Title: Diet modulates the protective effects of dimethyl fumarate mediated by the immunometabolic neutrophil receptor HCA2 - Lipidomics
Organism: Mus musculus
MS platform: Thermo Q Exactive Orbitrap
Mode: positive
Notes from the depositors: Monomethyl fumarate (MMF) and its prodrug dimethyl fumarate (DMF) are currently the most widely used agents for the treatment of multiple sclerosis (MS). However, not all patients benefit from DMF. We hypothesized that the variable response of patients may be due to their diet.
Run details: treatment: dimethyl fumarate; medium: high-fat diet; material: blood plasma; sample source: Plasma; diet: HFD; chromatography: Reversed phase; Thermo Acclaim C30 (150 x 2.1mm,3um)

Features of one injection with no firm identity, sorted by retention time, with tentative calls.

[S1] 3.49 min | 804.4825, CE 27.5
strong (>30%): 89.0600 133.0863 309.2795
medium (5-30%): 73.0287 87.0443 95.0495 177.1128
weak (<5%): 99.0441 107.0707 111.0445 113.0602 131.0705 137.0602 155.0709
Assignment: By mass alone: 89.0600 C4H9O2+, 87.0443 C4H7O2+, 73.0287 C3H5O2+. Possible markers: 89.0600 (polyethylene glycol unit). The spectrum may be mixed.

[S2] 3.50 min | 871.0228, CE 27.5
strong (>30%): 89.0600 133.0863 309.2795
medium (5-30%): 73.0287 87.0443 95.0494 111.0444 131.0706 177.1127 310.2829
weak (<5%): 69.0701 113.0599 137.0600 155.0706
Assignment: By mass alone: 89.0600 C4H9O2+, 87.0443 C4H7O2+, 73.0287 C3H5O2+. Possible markers: 89.0600 (polyethylene glycol unit). The spectrum may be mixed.

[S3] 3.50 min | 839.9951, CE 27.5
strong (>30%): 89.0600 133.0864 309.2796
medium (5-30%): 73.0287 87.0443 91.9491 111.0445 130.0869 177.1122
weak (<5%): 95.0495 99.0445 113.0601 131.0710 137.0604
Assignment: By mass alone: 89.0600 C4H9O2+, 87.0443 C4H7O2+, 73.0287 C3H5O2+. Possible markers: 89.0600 (polyethylene glycol unit). The spectrum may be mixed.

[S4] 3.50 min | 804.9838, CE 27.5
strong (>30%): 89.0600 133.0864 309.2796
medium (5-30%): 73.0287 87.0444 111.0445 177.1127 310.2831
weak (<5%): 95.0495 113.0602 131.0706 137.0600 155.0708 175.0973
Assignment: By mass alone: 89.0600 C4H9O2+, 87.0444 C4H7O2+, 73.0287 C3H5O2+. Possible markers: 89.0600 (polyethylene glycol unit). The spectrum may be mixed.

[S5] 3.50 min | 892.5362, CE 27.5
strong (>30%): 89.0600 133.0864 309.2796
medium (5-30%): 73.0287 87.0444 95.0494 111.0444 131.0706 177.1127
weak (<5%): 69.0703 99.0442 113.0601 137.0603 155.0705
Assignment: By mass alone: 89.0600 C4H9O2+, 87.0444 C4H7O2+, 73.0287 C3H5O2+. Possible markers: 89.0600 (polyethylene glycol unit). The spectrum may be mixed.

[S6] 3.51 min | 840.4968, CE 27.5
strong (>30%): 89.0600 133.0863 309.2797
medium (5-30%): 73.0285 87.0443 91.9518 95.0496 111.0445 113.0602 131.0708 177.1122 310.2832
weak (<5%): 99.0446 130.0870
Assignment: By mass alone: 89.0600 C4H9O2+, 87.0443 C4H7O2+, 73.0285 C3H5O2+. Possible markers: 89.0600 (polyethylene glycol unit). The spectrum may be mixed.

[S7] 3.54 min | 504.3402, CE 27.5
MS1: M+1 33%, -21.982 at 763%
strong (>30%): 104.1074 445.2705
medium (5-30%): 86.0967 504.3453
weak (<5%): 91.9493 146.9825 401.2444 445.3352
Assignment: A weak lead: LPC O-16:0, C24H52NO6P, [M+Na]+.
Peaks: 86.0967: C5H12N+ | 104.1074: C5H14NO+ | 445.2705: C21H43NaO6P+ (loss of C3H9N) | 504.3453: C24H52NNaO6P+ (precursor)

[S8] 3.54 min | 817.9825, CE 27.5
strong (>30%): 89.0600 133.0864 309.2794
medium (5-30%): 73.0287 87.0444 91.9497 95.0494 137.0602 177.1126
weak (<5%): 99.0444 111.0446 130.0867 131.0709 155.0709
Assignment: By mass alone: 89.0600 C4H9O2+, 87.0444 C4H7O2+, 73.0287 C3H5O2+. Possible markers: 89.0600 (polyethylene glycol unit). The spectrum may be mixed.

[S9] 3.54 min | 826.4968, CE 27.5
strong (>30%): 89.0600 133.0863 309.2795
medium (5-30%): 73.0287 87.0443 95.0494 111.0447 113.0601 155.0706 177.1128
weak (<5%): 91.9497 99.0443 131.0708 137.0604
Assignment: By mass alone: 89.0600 C4H9O2+, 87.0443 C4H7O2+, 73.0287 C3H5O2+. Possible markers: 89.0600 (polyethylene glycol unit). The spectrum may be mixed.

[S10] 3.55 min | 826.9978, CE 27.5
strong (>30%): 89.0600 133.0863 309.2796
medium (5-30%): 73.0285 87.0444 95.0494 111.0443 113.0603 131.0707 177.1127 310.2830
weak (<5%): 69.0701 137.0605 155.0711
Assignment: By mass alone: 89.0600 C4H9O2+, 87.0444 C4H7O2+, 73.0285 C3H5O2+. Possible markers: 89.0600 (polyethylene glycol unit). The spectrum may be mixed.

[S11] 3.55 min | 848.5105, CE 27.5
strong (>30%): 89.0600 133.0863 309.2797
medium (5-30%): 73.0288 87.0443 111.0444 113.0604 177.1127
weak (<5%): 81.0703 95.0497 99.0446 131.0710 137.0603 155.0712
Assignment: By mass alone: 89.0600 C4H9O2+, 87.0443 C4H7O2+, 73.0288 C3H5O2+. Possible markers: 89.0600 (polyethylene glycol unit). The spectrum may be mixed.

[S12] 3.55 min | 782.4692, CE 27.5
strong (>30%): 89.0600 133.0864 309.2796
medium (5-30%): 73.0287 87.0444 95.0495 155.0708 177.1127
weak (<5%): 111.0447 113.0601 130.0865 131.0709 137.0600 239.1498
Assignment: By mass alone: 89.0600 C4H9O2+, 87.0444 C4H7O2+, 73.0287 C3H5O2+. Possible markers: 89.0600 (polyethylene glycol unit). The spectrum may be mixed.

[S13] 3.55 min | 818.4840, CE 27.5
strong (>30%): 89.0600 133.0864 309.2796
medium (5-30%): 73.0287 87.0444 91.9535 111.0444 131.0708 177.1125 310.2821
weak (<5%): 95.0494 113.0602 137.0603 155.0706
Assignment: By mass alone: 89.0600 C4H9O2+, 87.0444 C4H7O2+, 73.0287 C3H5O2+. Possible markers: 89.0600 (polyethylene glycol unit). The spectrum may be mixed.

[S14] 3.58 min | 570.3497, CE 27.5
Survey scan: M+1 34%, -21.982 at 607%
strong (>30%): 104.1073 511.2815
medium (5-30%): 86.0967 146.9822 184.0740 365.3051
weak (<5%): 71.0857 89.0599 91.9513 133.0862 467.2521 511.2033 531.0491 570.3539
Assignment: A weak lead: LPC 20:2, C28H54NO7P, [M+Na]+.
Peaks: 86.0967: C5H12N+ | 104.1073: C5H14NO+ | 146.9822: C2H5NaO4P+ | 511.2815: C25H45NaO7P+ (loss of C3H9N) | 570.3539: C28H54NNaO7P+ (precursor)

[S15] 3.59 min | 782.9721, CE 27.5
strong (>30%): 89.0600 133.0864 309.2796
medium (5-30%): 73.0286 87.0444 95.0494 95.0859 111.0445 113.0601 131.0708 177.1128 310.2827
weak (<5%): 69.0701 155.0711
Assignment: By mass alone: 95.0859 C7H11+, 89.0600 C4H9O2+, 87.0444 C4H7O2+, 73.0286 C3H5O2+. Possible markers: 89.0600 (polyethylene glycol unit). The spectrum may be mixed.

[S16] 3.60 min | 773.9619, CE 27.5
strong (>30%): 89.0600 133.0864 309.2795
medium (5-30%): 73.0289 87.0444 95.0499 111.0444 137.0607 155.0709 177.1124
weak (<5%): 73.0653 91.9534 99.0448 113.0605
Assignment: By mass alone: 89.0600 C4H9O2+, 87.0444 C4H7O2+, 73.0289 C3H5O2+. Possible markers: 89.0600 (polyethylene glycol unit). The spectrum may be mixed.

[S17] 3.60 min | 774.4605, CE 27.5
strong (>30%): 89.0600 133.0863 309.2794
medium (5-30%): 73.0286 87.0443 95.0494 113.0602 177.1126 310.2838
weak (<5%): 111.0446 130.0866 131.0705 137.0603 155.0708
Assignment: By mass alone: 89.0600 C4H9O2+, 87.0443 C4H7O2+, 73.0286 C3H5O2+. Possible markers: 89.0600 (polyethylene glycol unit). The spectrum may be mixed.

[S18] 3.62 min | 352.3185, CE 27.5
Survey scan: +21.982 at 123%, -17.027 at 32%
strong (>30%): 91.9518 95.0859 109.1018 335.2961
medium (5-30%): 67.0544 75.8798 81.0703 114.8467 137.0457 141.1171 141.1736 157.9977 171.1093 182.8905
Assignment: Best ion formula, uncertain: C22H42NO2+. This spectrum alone may not be enough to confirm it. Some main peaks are unassigned, so the spectrum may be mixed.

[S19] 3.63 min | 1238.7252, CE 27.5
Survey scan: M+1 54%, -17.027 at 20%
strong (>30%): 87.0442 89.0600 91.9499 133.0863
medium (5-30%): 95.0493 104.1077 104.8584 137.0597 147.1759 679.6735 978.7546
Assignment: By mass alone: 104.1077 C5H14NO+, 89.0600 C4H9O2+, 87.0442 C4H7O2+. Possible markers: 104.1077 (choline), 89.0600 (polyethylene glycol unit).

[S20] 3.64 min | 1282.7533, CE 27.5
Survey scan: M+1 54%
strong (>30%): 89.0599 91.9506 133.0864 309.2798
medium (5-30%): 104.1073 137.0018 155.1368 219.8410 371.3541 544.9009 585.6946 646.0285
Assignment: By mass alone: 104.1073 C5H14NO+, 89.0599 C4H9O2+. Possible markers: 104.1073 (choline), 89.0599 (polyethylene glycol unit).

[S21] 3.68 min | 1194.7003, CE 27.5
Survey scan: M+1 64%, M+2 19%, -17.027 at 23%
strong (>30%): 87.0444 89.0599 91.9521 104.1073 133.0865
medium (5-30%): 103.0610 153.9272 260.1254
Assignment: By mass alone: 104.1073 C5H14NO+, 89.0599 C4H9O2+, 87.0444 C4H7O2+. Possible markers: 104.1073 (choline), 89.0599 (polyethylene glycol unit).

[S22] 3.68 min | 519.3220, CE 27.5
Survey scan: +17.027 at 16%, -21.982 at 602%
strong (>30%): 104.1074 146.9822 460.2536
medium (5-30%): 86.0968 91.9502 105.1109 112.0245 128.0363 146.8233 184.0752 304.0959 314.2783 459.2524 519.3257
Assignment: A weak lead: LPC 16:0, C24H50NO7P, [M+Na]+. What was isolated is the M+1 isotope of that ion.

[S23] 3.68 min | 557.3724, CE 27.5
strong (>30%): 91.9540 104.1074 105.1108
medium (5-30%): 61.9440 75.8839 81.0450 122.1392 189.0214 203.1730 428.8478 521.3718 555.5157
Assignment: By mass alone: 104.1074 C5H14NO+, 81.0450 C4H5N2+. Possible markers: 104.1074 (choline). The spectrum may be mixed.

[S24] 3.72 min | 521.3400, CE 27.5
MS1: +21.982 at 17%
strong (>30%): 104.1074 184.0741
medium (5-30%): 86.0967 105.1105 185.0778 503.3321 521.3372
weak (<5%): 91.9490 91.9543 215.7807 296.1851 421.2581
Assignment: By mass alone: 104.1074 C5H14NO+, 86.0967 C5H12N+. Possible markers: 104.1074 (choline).

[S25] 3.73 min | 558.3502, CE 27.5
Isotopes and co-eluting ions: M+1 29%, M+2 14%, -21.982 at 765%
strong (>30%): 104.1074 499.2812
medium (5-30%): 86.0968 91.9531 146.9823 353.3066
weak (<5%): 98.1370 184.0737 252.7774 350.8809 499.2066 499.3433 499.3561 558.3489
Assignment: A weak lead: LPC 19:1, C27H54NO7P, [M+Na]+.
Peaks: 86.0968: C5H12N+ | 104.1074: C5H14NO+ | 146.9823: C2H5NaO4P+ | 353.3066: C22H41O3+ | 499.2812: C24H45NaO7P+ (loss of C3H9N) | 558.3489: C27H54NNaO7P+ (precursor)

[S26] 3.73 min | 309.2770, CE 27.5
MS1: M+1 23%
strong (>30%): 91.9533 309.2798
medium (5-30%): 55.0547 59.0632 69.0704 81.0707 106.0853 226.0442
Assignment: Composition C20H37O2+; not identified further. This scan alone may not settle the call.

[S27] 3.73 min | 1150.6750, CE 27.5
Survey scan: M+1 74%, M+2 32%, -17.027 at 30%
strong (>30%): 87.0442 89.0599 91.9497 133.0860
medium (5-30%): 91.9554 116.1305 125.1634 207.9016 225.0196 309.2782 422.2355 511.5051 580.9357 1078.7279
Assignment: By mass alone: 89.0599 C4H9O2+, 87.0442 C4H7O2+. Possible markers: 89.0599 (polyethylene glycol unit).

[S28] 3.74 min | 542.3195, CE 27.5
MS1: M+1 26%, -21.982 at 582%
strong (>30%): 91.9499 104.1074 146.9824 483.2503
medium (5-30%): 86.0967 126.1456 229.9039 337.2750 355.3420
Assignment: Ion C26H50NNaO7P+, likely [M+Na]+ of C26H50NO7P; structure open.
Peaks: 86.0967: C5H12N+ | 104.1074: C5H14NO+ | 146.9824: C2H5NaO4P+ | 483.2503: C23H41NaO7P+ (loss of C3H9N)

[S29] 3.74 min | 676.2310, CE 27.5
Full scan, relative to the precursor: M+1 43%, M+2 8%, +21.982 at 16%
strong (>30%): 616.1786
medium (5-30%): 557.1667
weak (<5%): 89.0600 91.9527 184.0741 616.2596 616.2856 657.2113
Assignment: Tentative formulas, best first: C36H39NO10P+ 0.24.
